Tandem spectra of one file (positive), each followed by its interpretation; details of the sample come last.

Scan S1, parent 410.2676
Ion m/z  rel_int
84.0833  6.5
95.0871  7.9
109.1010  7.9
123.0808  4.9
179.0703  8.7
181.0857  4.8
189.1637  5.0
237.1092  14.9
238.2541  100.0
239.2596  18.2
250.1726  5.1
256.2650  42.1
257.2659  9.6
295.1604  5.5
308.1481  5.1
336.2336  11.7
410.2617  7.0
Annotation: Ion C19H41NO6P+, likely [M+H]+ of C19H40NO6P; structure open. Elutes at 360 s.
Peaks:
95.0871 = C7H11+
109.1010 = C8H13+
123.0808 = C8H11O+
189.1637 = C14H21+
238.2541 = C16H32N+
256.2650 = C16H34NO+
336.2336 = C16H35NO4P+ loss of C3H6O2

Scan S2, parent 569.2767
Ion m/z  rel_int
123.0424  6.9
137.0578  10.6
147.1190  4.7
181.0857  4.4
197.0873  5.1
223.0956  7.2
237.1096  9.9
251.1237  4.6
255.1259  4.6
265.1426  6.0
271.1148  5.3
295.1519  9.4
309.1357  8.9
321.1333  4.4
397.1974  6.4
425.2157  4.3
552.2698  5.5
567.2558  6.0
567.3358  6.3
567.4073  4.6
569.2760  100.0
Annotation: Ion C33H37N4O5+, likely [M+H]+ of C33H36N4O5; structure open. A better scan would help confirm this. Elutes at 388 s.
Possible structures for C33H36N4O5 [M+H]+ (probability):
C=CC1C2=Cc3[nH]c(c(CCC(=O)O)c3C)C=c3[nH]c(c(C)c3CCC(=O)O)=Cc3[nH]c(c(=CO)c3C)=CC(=C1C)N2 0.15
C=Cc1c2[nH]c(c1C)C=C1NC(Cc3[nH]c(c(CCC(=O)O)c3C)C=c3[nH]c(c(C)c3CCC(=O)O)=C2)C(C)=C1C=O 0.12
C=Cc1c2[nH]c(c1C)C=c1[nH]c(c(CCC(=O)O)c1C)=Cc1[nH]c(c(C)c1CCC(=O)O)C=c1[nH]c(c(C)c1CO)=C2 0.03
none of these 0.70
Peaks:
147.1190 = C11H15+
271.1148 = C20H15O+
295.1519 = C23H19+
309.1357 = C17H17N4O2+
425.2157 = C29H29O3+
569.2760 = precursor

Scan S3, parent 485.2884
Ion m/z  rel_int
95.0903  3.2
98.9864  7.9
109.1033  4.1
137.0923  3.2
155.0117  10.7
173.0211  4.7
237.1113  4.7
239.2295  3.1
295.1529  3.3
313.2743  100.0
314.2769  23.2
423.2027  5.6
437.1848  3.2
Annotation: Likely the lipid LPG 16:0 (C22H45O9P, [M+H]+). Elutes at 406 s.
Peaks:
98.9864 = H4O4P+
109.1033 = C8H13+
155.0117 = C3H8O5P+
173.0211 = C3H10O6P+
313.2743 = C19H37O3+

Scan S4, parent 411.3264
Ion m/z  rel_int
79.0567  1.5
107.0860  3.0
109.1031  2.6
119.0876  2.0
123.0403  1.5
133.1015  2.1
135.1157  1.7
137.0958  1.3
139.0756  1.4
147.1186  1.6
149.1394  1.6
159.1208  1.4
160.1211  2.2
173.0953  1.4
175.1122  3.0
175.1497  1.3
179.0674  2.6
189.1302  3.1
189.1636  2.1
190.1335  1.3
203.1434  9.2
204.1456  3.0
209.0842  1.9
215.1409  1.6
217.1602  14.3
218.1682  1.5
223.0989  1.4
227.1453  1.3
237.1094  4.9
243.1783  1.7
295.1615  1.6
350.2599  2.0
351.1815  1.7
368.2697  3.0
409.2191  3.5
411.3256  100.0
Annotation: Best ion formula, uncertain: C28H43O2+. Elutes at 445 s.
Peaks:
107.0860 = C8H11+
109.1031 = C8H13+
119.0876 = C9H11+
133.1015 = C10H13+
137.0958 = C9H13O+
139.0756 = C8H11O2+
147.1186 = C11H15+
175.1122 = C12H15O+
175.1497 = C13H19+
189.1302 = C13H17O+
189.1636 = C14H21+
203.1434 = C14H19O+
217.1602 = C15H21O+
227.1453 = C16H19O+
243.1783 = C17H23O+
411.3256 = precursor

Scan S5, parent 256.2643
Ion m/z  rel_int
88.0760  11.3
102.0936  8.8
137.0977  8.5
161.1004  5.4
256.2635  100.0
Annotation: Tentatively Palmitamide, CCCCCCCCCCCCCCCC(N)=O or a related isomer (C16H33NO, [M+H]+). Elutes at 463 s.
Possible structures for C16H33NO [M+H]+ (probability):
Palmitamide, CCCCCCCCCCCCCCCC(N)=O 0.41
N-(12-methyltridecyl)acetamide, CC(=O)NCCCCCCCCCCCC(C)C 0.08
N-tetradecylacetamide, CCCCCCCCCCCCCCNC(C)=O 0.07
none of these 0.44
Peaks:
88.0760 = C4H10NO+
102.0936 = C5H12NO+
256.2635 = precursor

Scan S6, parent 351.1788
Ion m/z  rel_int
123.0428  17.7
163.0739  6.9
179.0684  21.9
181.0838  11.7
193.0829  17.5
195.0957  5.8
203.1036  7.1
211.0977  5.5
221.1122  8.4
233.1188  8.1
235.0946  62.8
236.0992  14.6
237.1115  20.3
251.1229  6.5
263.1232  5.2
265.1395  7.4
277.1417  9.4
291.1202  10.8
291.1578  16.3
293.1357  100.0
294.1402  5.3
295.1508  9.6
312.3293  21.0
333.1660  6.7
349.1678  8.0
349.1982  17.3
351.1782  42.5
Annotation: Ion C17H28NaO6+, likely [M+Na]+ of C17H28O6; structure open. Elutes at 547 s.
Peaks:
163.0739 = C8H12NaO2+
181.0838 = C8H14NaO3+
233.1188 = C14H17O3+
235.0946 = C11H16NaO4+
277.1417 = C14H22NaO4+ loss of C3H6O2
291.1202 = C14H20NaO5+ loss of C3H8O
291.1578 = C15H24NaO4+ loss of C2H4O2
293.1357 = C14H22NaO5+ loss of C3H6O
351.1782 = precursor

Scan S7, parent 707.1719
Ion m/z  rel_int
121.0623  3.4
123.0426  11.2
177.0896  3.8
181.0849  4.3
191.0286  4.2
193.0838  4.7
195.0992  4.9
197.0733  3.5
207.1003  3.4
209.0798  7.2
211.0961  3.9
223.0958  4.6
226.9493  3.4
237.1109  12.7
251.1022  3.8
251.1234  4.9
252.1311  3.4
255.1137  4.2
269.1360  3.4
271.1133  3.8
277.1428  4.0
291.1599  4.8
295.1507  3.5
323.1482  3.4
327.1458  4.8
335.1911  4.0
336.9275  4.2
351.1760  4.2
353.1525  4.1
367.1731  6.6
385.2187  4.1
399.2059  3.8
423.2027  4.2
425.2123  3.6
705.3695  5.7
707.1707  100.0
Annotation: Formula candidates: C30H37NaO16P+ (95% of fragment height). Elutes at 565 s.

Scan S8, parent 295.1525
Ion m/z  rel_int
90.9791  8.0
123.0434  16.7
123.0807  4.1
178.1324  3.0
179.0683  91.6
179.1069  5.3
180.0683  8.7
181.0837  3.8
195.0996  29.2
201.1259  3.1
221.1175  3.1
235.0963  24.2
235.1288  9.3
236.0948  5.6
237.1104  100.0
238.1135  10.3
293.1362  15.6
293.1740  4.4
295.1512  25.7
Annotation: Best ion formula, uncertain: C14H24NaO5+. Elutes at 568 s.
Possible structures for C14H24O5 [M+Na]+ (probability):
1,2-bis[(4S)-2,2-dimethyl-1,3-dioxolan-4-yl]but-3-en-2-ol, C=CC(O)(CC1COC(C)(C)O1)C1COC(C)(C)O1 0.16
none of these 0.84
Peaks:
90.9791 = C3NaO2+
123.0807 = C8H11O+
195.0996 = C9H16NaO3+
235.0963 = C11H16NaO4+ loss of C3H8O
295.1512 = precursor

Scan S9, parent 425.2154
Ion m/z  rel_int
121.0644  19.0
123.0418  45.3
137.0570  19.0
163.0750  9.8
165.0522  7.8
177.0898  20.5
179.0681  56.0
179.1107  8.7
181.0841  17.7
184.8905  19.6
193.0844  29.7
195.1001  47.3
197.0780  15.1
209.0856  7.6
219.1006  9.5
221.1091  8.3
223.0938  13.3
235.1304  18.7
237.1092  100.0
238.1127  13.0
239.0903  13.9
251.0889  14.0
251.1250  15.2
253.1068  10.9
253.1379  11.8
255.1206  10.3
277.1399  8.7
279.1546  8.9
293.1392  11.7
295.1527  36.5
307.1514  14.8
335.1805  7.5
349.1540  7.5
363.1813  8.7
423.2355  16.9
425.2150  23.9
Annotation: Ion C20H34NaO8+, likely [M+Na]+ of C20H34O8; structure open. Elutes at 569 s.
Peaks:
163.0750 = C8H12NaO2+
165.0522 = C7H10NaO3+
177.0898 = C9H14NaO2+
181.0841 = C8H14NaO3+
193.0844 = C9H14NaO3+
195.1001 = C9H16NaO3+
219.1006 = C11H16NaO3+
223.0938 = C10H16NaO4+
235.1304 = C12H20NaO3+
239.0903 = C10H16NaO5+
251.0889 = C11H16NaO5+
255.1206 = C11H20NaO5+
293.1392 = C14H22NaO5+
295.1527 = C14H24NaO5+
307.1514 = C15H24NaO5+
425.2150 = precursor

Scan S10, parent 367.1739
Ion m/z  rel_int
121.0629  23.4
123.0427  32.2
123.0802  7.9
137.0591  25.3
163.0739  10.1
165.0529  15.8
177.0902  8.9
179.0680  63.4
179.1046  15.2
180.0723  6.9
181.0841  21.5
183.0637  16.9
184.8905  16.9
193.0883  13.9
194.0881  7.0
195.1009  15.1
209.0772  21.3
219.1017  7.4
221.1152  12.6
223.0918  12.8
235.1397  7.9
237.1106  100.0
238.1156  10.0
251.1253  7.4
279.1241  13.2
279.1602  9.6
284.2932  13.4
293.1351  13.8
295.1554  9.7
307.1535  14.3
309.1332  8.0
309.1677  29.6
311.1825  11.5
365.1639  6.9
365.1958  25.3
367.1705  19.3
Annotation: Ion C17H28NaO7+, likely [M+Na]+ of C17H28O7; structure open. A better scan would help confirm this. Elutes at 574 s.
Peaks:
121.0629 = C6H10NaO+
163.0739 = C8H12NaO2+
165.0529 = C7H10NaO3+
177.0902 = C9H14NaO2+
179.1046 = C9H16NaO2+
181.0841 = C8H14NaO3+
183.0637 = C7H12NaO4+
193.0883 = C11H13O3+
195.1009 = C9H16NaO3+
219.1017 = C11H16NaO3+
221.1152 = C11H18NaO3+
251.1253 = C12H20NaO4+
307.1535 = C15H24NaO5+ loss of C2H4O2
309.1677 = C15H26NaO5+ loss of C2H2O2

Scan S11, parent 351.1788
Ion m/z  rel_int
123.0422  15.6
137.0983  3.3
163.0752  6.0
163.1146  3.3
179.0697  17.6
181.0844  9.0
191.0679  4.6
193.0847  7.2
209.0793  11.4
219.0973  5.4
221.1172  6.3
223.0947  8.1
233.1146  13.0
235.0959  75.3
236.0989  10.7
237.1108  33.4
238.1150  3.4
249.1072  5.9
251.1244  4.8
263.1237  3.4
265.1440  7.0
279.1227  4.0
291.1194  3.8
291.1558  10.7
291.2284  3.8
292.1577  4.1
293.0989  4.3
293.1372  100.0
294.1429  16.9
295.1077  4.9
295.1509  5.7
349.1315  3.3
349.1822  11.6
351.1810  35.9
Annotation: Ion C17H28NaO6+, likely [M+Na]+ of C17H28O6; structure open. Elutes at 578 s.
Peaks:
181.0844 = C8H14NaO3+
191.0679 = C9H12NaO3+
193.0847 = C9H14NaO3+
209.0793 = C9H14NaO4+
223.0947 = C10H16NaO4+
233.1146 = C12H18NaO3+
235.0959 = C11H16NaO4+
293.1372 = C14H22NaO5+ loss of C3H6O
351.1810 = precursor

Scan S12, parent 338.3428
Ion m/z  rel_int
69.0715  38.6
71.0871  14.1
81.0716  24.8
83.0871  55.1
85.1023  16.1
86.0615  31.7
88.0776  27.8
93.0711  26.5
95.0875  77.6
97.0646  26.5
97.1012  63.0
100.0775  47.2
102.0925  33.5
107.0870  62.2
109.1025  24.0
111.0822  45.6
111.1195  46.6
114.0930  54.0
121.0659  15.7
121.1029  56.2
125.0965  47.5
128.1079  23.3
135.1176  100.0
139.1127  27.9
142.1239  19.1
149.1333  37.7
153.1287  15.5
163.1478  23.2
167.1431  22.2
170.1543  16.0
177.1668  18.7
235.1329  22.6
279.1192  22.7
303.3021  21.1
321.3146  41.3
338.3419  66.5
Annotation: Ion C22H44NO+, likely [M+H]+ of C22H43NO; structure open. Elutes at 582 s.
Peaks:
69.0715 = C5H9+
71.0871 = C5H11+
81.0716 = C6H9+
83.0871 = C6H11+
85.1023 = C6H13+
86.0615 = C4H8NO+
88.0776 = C4H10NO+
93.0711 = C7H9+
95.0875 = C7H11+
97.0646 = C6H9O+
97.1012 = C7H13+
100.0775 = C5H10NO+
102.0925 = C5H12NO+
107.0870 = C8H11+
109.1025 = C8H13+
111.0822 = C7H11O+
114.0930 = C6H12NO+
121.1029 = C9H13+
125.0965 = C8H13O+
128.1079 = C7H14NO+
135.1176 = C10H15+
139.1127 = C9H15O+
142.1239 = C8H16NO+
149.1333 = C11H17+
153.1287 = C10H17O+
167.1431 = C11H19O+
170.1543 = C10H20NO+
177.1668 = C13H21+
338.3419 = precursor

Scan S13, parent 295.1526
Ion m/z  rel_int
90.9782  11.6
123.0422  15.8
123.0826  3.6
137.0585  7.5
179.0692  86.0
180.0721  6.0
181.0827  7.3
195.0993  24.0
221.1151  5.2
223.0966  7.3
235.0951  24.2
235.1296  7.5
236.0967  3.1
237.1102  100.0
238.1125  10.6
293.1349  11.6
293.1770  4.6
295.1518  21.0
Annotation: Best ion formula, uncertain: C14H24NaO5+. Elutes at 600 s.
Possible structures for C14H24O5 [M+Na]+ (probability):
1,2-bis[(4S)-2,2-dimethyl-1,3-dioxolan-4-yl]but-3-en-2-ol, C=CC(O)(CC1COC(C)(C)O1)C1COC(C)(C)O1 0.16
none of these 0.84
Peaks:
195.0993 = C9H16NaO3+
221.1151 = C11H18NaO3+ loss of C3H6O2
235.0951 = C11H16NaO4+ loss of C3H8O
295.1518 = precursor

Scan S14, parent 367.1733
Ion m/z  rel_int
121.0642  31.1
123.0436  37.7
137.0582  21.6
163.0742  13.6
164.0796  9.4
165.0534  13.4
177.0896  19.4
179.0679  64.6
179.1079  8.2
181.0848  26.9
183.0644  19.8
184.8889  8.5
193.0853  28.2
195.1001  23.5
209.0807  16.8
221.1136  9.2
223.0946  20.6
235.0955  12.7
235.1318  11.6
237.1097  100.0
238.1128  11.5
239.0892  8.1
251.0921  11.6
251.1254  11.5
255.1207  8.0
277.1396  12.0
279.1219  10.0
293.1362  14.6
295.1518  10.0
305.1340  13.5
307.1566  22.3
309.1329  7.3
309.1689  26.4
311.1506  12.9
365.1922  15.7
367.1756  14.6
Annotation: Ion C17H28NaO7+, likely [M+Na]+ of C17H28O7; structure open. A better scan would help confirm this. Elutes at 605 s.
Peaks:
121.0642 = C6H10NaO+
163.0742 = C8H12NaO2+
165.0534 = C7H10NaO3+
177.0896 = C9H14NaO2+
179.1079 = C11H15O2+
181.0848 = C8H14NaO3+
183.0644 = C7H12NaO4+
193.0853 = C9H14NaO3+
195.1001 = C9H16NaO3+
223.0946 = C10H16NaO4+
235.0955 = C11H16NaO4+
235.1318 = C12H20NaO3+
239.0892 = C10H16NaO5+
251.0921 = C11H16NaO5+
251.1254 = C12H20NaO4+
255.1207 = C11H20NaO5+
279.1219 = C13H20NaO5+ loss of C4H8O2
293.1362 = C14H22NaO5+ loss of C3H6O2
295.1518 = C14H24NaO5+ loss of C3H4O2
309.1689 = C15H26NaO5+ loss of C2H2O2
367.1756 = precursor

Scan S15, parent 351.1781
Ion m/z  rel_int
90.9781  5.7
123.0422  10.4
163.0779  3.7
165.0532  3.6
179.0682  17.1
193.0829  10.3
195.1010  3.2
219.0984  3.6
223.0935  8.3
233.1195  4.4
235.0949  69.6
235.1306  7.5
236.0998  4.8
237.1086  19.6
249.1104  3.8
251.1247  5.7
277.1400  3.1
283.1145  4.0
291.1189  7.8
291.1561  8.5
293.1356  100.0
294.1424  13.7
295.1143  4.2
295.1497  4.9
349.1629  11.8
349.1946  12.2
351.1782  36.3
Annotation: Ion C17H28NaO6+, likely [M+Na]+ of C17H28O6; structure open. A better scan would help confirm this. Elutes at 610 s.
Peaks:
233.1195 = C14H17O3+
235.0949 = C11H16NaO4+
235.1306 = C12H20NaO3+
293.1356 = C14H22NaO5+ loss of C3H6O
351.1782 = precursor

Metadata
Organism or sample type: Ceratotherium simum simum
MS platform: maXis
Study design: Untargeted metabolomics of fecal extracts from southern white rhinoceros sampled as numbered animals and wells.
Sample metadata: extract: methanol; method: C18 RP-UHPLC, positive mode, Bruker maXis Impact; material: feces
Project: SD Zoo - TheWilds - Maxis
